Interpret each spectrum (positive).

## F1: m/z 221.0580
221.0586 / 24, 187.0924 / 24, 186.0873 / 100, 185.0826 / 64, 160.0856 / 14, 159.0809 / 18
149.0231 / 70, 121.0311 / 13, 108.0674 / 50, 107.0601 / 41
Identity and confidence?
Tentative composition C10H10ClN4+. This scan alone may not settle the call. Much of the strong signal is not assigned to this ion. Eluted at 0.6 min.

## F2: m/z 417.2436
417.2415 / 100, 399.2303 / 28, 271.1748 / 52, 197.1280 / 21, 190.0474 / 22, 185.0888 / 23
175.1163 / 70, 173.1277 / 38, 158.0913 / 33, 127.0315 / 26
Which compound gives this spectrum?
Ion C17H33N6O6+, likely [M+H]+ of C17H32N6O6; structure open. Likely class: Polypeptides. This scan alone may not settle the call. Confidence 0.92. Eluted at 0.6 min.
Peaks: 158.0913 C6H12N3O2+ | 173.1277 C8H17N2O2+ | 197.1280 C10H17N2O2+ | 271.1748 C12H23N4O3+ (loss of C5H10N2O3) | 417.2415 C17H33N6O6+ (precursor)

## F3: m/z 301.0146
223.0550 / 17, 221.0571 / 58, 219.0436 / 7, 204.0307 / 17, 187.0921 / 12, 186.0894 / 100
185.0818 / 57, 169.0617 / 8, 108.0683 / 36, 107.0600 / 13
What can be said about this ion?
Losses from the precursor: SO3 to 221.0571. Candidate ion formulas, none certain: C10H10ClN4O3S+, score 0.19. Eluted at 0.7 min.

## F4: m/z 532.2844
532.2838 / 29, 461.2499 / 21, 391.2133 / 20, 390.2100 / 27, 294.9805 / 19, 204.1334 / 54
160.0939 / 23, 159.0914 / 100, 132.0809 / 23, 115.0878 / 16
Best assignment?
[M+H]+ of C25H37N7O6; a weak lead is CC(N)C(=O)NC(C)C(=O)NC(Cc1c[nH]c2ccccc12)C(=O)NCC(=O)NC(CCCCN)C(=O)O or something close to it. This scan alone may not settle the call. Confidence 0.62. Eluted at 0.7 min.
Chance of each structure for C25H37N7O6 [M+H]+: CC(N)C(=O)NC(C)C(=O)NC(Cc1c[nH]c2ccccc12)C(=O)NCC(=O)NC(CCCCN)C(=O)O (0.62) | not listed (0.38)
Peaks: 132.0809 C9H10N+ | 159.0914 C10H11N2+ | 204.1334 C8H18N3O3+ | 461.2499 C22H33N6O5+ (loss of C3H5NO) | 532.2838 C25H38N7O6+ (precursor)

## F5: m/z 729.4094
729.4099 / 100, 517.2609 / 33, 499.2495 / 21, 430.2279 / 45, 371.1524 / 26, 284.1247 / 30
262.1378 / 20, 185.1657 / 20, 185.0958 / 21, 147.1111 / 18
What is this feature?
Tentative composition C32H57N8O11+. This scan alone may not settle the call. Confidence 0.64. Eluted at 0.8 min.
Chance of each structure for C32H56N8O11 [M+H]+: CC(C)CC(NC(=O)C(N)C(C)C)C(=O)NC(CO)C(=O)N1CCCC1C(=O)NC(C)C(=O)NC(CC(=O)O)C(=O)NC(CCCCN)C(=O)O (0.22) | not listed (0.78)
Peaks: 185.0958 C13H13O+ | 185.1657 C10H21N2O+ | 262.1378 C10H20N3O5+ | 729.4099 C32H57N8O11+ (precursor)

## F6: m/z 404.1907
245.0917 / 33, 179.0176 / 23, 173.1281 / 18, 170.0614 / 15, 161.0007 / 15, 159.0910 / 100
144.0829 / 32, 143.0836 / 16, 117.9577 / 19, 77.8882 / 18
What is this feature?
Ion C19H26N5O5+, likely [M+H]+ of C19H25N5O5; structure open. This scan alone may not settle the call. Confidence 0.71. Eluted at 2.1 min.
Peaks: 159.0910 C10H11N2+ | 173.1281 C8H17N2O2+ | 245.0917 C13H13N2O3+ (loss of C6H13N3O2)

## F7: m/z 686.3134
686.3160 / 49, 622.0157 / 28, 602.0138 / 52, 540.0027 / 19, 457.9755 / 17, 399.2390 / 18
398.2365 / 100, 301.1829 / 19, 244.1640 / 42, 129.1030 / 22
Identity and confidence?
Ion C29H48N7O10S+, likely [M+H]+ of C29H47N7O10S; structure open. This scan alone may not settle the call. Confidence 0.87. Eluted at 2.4 min.
Chance of each structure for C29H47N7O10S [M+H]+: CSCCC(NC(C)=O)C(=O)NC(CC(=O)O)C(=O)N1CCCC1C(=O)NCC(=O)N1CCCC1C(=O)NC(CCCCN)C(=O)O (in silico) (0.17) | not listed (0.83)
Peaks: 244.1640 C11H22N3O3+ | 686.3160 C29H48N7O10S+ (precursor)

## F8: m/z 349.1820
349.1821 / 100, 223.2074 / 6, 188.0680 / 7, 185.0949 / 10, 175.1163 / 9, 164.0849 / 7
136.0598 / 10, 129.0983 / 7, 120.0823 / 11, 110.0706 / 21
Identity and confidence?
No annotation. Eluted at 2.7 min.

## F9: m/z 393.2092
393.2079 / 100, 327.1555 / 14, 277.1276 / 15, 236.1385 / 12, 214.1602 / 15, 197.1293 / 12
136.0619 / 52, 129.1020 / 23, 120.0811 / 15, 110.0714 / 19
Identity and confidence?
By mass alone: 120.0811 C8H10N+. Eluted at 2.9 min.

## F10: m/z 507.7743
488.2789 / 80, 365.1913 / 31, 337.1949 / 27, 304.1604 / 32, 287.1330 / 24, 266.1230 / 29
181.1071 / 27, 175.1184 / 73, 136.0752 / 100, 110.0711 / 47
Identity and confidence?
No annotation. Eluted at 3.1 min.

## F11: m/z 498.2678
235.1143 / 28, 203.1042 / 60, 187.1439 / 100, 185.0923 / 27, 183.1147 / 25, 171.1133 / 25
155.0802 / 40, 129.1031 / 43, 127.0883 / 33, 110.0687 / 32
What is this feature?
No annotation. Eluted at 3.1 min.

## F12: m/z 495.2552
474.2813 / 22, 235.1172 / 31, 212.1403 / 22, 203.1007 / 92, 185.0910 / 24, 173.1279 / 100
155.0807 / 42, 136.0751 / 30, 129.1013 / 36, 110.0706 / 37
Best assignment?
Tentative composition C20H36N6NaO7+. The call may need more than this one scan. Confidence 0.62. Eluted at 3.2 min.
Peaks: 110.0706 C5H8N3+ | 136.0751 C8H10NO+ | 155.0807 C7H11N2O2+ | 173.1279 C8H17N2O2+ | 185.0910 C8H13N2O3+

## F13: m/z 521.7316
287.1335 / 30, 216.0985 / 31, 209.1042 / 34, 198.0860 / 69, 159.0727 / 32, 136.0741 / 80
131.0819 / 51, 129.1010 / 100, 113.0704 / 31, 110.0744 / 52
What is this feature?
By mass alone: 113.0704 C5H9N2O+. Eluted at 3.2 min.

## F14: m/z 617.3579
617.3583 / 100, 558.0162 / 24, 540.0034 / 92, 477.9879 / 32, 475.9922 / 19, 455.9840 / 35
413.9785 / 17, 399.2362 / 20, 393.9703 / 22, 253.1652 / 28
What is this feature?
Ion C26H49N8O9+, likely [M+H]+ of C26H48N8O9; structure open. Much of the strong signal is not assigned to this ion. Eluted at 3.2 min.

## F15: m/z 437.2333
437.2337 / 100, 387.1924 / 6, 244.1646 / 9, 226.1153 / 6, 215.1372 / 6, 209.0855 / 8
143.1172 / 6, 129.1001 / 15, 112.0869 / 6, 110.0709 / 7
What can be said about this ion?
The ion is C18H38NaO10+. Another ion of the same compound would help confirm this. Eluted at 3.3 min.

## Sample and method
Source: Homo sapiens
Acquired on: maXis
Method: aqueous extract, maXis
Material: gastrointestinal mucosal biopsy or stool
Dataset: Human dataset
Tags: Human, Gastrointestinal tract
